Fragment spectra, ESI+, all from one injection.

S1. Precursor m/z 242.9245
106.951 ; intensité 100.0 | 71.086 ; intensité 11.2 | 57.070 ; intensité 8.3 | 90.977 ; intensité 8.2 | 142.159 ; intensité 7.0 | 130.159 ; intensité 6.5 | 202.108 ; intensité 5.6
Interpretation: Reads as salt cluster ion (C3HO4F3Na2K+). (p = 0.97). Retention 709 s.

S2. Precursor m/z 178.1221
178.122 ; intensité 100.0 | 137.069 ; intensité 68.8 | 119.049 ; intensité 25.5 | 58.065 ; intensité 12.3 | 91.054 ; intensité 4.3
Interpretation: Ion C11H16NO+, likely [M]+ of C11H16NO; structure open. Retention 709 s.

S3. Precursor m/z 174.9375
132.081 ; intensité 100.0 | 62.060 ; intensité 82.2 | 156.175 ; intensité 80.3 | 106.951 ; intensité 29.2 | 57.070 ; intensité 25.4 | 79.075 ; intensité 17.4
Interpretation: No annotation. Retention 710 s.

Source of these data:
Source: Loxodonta africana
Instrument: Q Exactive
Preparation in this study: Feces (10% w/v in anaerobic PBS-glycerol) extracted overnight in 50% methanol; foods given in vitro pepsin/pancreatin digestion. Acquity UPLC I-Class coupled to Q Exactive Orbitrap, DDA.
Method: LC-MS/MS, Q Exactive, DDA
Extract: 50% methanol
Material: feces
Project: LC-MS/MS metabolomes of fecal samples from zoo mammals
